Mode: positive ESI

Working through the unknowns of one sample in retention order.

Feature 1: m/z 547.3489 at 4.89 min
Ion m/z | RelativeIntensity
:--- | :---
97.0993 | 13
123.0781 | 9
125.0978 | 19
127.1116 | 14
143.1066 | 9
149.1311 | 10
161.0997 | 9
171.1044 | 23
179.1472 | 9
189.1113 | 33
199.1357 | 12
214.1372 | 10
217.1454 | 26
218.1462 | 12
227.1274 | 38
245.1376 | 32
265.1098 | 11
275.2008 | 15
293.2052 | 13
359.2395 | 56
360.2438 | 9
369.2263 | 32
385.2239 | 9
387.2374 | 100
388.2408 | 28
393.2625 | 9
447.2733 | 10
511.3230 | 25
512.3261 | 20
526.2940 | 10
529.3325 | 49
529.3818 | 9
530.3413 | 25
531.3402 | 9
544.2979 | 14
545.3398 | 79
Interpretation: Low-mass fragments fit 143.1066 C8H15O2+, 127.1116 C8H15O+. No formula scored well. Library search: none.

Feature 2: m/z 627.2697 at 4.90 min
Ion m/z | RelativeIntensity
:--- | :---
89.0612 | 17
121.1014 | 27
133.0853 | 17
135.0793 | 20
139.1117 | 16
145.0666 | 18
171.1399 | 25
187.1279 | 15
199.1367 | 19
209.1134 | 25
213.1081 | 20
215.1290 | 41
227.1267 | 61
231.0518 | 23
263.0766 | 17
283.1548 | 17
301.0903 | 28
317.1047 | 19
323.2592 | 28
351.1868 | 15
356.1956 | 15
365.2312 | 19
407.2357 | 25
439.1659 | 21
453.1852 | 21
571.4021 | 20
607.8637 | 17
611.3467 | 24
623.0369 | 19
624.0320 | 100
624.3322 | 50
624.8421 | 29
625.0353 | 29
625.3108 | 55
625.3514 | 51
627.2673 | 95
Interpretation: Tentative composition C36H39N2O8+. This ion alone may not settle the call.

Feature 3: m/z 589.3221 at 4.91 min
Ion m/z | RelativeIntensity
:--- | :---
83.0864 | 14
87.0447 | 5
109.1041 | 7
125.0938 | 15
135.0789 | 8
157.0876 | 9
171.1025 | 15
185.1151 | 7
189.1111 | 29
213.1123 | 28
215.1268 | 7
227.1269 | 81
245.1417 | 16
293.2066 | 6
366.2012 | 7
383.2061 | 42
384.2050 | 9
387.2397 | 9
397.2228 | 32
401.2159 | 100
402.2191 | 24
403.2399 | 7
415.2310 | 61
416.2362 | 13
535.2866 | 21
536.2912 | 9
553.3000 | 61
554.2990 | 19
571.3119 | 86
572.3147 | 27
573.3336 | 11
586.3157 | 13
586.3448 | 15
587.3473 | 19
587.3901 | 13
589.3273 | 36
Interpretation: Tentative composition C29H49O12+.
Peak formulas, by exact mass: 589.3273: precursor | 571.3119: C29H47O11+ | 553.3000: C29H45O10+ | 415.2310: C21H35O8+ | 401.2159: C20H33O8+ | 397.2228: C21H33O7+ | 383.2061: C20H31O7+ | 227.1269: C12H19O4+ | 215.1268: C11H19O4+ | 213.1123: C11H17O4+ | 189.1111: C9H17O4+ | 87.0447: C4H7O2+

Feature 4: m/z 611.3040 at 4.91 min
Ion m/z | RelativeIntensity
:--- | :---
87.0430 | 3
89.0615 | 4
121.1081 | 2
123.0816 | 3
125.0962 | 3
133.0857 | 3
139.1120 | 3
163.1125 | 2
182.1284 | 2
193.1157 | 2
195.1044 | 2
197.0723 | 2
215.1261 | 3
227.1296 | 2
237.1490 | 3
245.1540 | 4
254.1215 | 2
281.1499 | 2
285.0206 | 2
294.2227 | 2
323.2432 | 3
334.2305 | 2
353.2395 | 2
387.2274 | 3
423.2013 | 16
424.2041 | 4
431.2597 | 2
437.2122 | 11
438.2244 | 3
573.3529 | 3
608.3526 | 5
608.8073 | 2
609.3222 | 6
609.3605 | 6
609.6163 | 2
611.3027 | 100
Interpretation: Tentative composition C29H48NaO12+. A better scan would help confirm this.

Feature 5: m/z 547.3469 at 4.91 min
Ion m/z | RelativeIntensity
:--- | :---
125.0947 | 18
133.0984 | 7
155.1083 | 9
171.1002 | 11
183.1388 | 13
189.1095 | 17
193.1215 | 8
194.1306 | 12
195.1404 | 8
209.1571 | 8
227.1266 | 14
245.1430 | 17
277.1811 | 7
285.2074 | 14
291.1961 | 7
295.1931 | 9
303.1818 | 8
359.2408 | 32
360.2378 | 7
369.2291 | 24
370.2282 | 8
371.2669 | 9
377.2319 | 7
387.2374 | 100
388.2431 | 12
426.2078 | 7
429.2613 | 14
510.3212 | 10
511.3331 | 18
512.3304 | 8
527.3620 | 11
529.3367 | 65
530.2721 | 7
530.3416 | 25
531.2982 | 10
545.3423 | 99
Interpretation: Precursor loses H2O to 529.3367. No formula scored well. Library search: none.

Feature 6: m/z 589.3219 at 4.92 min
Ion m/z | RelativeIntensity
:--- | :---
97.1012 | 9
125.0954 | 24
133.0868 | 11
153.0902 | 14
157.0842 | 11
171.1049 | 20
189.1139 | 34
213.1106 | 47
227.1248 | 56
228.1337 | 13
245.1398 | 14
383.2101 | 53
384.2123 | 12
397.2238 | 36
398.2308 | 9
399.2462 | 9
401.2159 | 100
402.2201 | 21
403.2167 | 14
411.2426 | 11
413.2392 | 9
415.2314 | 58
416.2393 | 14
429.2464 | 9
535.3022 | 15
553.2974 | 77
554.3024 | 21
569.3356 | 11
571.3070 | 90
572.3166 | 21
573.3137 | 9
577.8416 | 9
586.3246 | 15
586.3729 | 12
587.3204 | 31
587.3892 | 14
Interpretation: Composition C29H49O12+; not identified further. A better scan would help confirm this.

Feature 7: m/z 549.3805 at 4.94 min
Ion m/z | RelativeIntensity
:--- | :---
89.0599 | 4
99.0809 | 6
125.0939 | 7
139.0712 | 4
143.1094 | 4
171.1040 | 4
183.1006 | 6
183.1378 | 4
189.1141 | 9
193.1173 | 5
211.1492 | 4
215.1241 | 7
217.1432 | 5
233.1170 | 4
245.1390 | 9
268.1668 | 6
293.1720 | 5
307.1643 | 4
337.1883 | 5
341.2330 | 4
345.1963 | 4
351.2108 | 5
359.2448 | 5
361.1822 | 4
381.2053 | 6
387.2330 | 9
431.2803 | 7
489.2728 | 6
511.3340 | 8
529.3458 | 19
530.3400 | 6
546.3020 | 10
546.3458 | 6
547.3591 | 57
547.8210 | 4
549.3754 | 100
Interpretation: Low-mass fragments fit 99.0809 C6H11O+, 89.0599 C4H9O2+. No formula scored well. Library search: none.

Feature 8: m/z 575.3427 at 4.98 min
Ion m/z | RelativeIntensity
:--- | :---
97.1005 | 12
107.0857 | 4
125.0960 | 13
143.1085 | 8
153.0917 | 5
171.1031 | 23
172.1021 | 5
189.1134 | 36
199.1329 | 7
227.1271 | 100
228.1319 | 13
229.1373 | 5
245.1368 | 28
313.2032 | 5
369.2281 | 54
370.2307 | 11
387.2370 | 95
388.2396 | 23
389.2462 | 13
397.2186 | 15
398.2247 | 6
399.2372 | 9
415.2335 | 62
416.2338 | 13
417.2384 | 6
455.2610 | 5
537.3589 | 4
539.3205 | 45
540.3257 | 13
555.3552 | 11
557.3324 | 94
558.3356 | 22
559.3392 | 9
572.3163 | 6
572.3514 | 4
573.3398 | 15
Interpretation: Tentative composition C29H51O11+.
Peak formulas, by exact mass: 557.3324: C29H49O10+ | 539.3205: C29H47O9+ | 455.2610: C24H39O8+ | 415.2335: C21H35O8+ | 399.2372: C21H35O7+ | 387.2370: C20H35O7+ | 369.2281: C20H33O6+ | 245.1368: C12H21O5+ | 227.1271: C12H19O4+ | 199.1329: C11H19O3+ | 153.0917: C9H13O2+ | 125.0960: C8H13O+ | 107.0857: C8H11+ | 97.1005: C7H13+

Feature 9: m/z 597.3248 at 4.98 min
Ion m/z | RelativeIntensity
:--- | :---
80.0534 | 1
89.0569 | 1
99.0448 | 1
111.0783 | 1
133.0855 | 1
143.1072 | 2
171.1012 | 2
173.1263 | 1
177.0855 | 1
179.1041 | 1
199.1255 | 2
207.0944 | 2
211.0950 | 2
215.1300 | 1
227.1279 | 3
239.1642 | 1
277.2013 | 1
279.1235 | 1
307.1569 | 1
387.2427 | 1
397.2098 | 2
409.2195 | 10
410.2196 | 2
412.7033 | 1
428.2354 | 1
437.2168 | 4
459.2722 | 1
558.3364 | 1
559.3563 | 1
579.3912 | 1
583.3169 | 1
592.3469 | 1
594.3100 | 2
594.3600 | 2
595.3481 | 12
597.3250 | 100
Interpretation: Composition C29H50NaO11+; not identified further. A better scan would help confirm this.

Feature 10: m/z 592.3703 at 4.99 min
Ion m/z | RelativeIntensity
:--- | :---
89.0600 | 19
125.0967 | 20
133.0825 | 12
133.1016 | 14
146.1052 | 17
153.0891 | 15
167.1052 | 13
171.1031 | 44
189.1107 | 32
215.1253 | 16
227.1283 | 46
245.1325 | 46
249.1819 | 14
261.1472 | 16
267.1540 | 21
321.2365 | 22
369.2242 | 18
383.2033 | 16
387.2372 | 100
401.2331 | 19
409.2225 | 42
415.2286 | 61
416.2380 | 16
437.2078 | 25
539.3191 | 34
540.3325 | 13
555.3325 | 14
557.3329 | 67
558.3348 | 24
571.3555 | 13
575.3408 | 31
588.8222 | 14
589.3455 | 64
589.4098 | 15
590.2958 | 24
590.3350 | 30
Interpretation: Tentative composition C30H50N5O7+. (p = 0.55).
Peak formulas, by exact mass: 575.3408: C30H47N4O7+ | 557.3329: C30H45N4O6+ | 416.2380: C19H34N3O7+ | 415.2286: C19H33N3O7+• | 409.2225: C22H33O7+ | 401.2331: C24H33O5+ | 383.2033: C18H29N3O6+• | 369.2242: C18H31N3O5+• | 267.1540: C10H23N2O6+ | 261.1472: C16H21O3+ | 245.1325: C19H17+ | 171.1031: C12H13N+• | 167.1052: C8H13N3O+• | 153.0891: C7H11N3O+• | 133.1016: C10H13+ | 125.0967: C8H13O+

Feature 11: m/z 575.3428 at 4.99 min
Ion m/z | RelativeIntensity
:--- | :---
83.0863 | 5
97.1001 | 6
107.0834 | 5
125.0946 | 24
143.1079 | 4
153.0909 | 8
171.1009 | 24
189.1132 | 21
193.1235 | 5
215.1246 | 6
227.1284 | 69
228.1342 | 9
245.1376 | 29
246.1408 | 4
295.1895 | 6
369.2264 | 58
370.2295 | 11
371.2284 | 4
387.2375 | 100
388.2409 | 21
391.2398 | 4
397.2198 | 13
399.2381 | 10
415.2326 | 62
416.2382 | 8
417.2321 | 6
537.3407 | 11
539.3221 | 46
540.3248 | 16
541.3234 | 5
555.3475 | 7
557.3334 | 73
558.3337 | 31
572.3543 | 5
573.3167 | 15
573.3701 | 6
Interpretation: Tentative composition C29H51O11+.
Peak formulas, by exact mass: 557.3334: C29H49O10+ | 539.3221: C29H47O9+ | 417.2321: C17H37O11+ | 415.2326: C21H35O8+ | 399.2381: C21H35O7+ | 397.2198: C21H33O7+ | 387.2375: C20H35O7+ | 369.2264: C20H33O6+ | 295.1895: C17H27O4+ | 245.1376: C12H21O5+ | 227.1284: C12H19O4+ | 171.1009: C9H15O3+ | 153.0909: C9H13O2+ | 97.1001: C7H13+ | 83.0863: C6H11+

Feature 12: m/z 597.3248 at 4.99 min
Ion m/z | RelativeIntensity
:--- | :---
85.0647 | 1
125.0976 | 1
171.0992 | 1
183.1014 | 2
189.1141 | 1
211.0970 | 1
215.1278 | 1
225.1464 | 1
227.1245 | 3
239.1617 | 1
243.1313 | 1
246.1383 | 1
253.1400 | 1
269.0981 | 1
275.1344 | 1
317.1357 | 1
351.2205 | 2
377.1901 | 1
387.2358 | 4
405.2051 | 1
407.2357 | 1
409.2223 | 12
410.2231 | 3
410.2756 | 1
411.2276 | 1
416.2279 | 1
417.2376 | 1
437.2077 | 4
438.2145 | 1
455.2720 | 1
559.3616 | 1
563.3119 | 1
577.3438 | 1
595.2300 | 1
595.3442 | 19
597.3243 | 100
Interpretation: Composition C29H50NaO11+; not identified further. A better scan would help confirm this.

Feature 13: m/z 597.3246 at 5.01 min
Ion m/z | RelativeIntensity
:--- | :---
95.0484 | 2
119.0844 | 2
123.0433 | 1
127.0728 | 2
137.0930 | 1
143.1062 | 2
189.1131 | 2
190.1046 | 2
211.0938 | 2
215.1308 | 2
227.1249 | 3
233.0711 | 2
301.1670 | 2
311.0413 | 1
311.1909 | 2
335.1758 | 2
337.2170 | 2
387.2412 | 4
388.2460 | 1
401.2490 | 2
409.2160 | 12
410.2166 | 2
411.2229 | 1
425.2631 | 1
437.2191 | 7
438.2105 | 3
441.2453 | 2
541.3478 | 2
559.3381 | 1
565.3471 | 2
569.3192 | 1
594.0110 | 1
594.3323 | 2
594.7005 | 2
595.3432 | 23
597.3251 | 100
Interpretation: Composition C29H50NaO11+; not identified further. A better scan would help confirm this.

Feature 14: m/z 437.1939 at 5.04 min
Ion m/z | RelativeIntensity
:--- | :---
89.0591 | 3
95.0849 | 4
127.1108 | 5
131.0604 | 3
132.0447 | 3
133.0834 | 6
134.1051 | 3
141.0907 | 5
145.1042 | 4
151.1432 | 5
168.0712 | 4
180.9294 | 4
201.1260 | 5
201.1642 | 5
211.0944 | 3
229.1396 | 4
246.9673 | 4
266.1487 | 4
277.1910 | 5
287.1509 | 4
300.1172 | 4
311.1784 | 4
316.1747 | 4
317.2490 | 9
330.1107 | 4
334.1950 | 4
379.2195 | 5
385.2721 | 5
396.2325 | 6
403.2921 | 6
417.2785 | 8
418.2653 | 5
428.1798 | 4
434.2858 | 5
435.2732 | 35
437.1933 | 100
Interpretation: Tentative composition C24H30NaO6+. A better scan would help confirm this.

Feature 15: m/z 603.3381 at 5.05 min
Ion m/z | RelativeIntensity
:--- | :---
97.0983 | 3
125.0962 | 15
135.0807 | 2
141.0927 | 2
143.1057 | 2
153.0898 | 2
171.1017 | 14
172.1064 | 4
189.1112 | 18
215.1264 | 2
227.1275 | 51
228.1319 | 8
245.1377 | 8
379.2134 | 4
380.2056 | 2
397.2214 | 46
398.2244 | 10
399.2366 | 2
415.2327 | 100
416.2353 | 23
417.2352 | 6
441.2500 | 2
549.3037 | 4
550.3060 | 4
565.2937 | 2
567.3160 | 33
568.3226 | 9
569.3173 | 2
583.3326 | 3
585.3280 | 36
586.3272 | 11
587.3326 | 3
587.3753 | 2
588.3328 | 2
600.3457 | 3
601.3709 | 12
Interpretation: Tentative composition C30H51O12+.
Peak formulas, by exact mass: 585.3280: C30H49O11+ | 567.3160: C30H47O10+ | 549.3037: C30H45O9+ | 415.2327: C21H35O8+ | 397.2214: C21H33O7+ | 245.1377: C12H21O5+ | 227.1275: C12H19O4+ | 189.1112: C9H17O4+ | 171.1017: C9H15O3+ | 125.0962: C8H13O+

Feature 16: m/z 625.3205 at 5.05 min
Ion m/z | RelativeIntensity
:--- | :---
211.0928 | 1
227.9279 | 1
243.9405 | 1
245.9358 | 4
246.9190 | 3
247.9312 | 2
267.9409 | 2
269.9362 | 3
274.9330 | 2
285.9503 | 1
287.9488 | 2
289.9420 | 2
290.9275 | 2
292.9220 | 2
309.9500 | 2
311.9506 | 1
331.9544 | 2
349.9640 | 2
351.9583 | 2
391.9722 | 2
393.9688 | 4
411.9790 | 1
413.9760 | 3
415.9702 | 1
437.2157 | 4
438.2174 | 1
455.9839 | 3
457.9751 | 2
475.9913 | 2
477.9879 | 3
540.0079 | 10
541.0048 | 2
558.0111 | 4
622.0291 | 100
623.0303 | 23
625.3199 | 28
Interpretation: Tentative composition C30H50NaO12+. This ion alone may not settle the call. Some main peaks are unassigned, so the spectrum may be mixed.
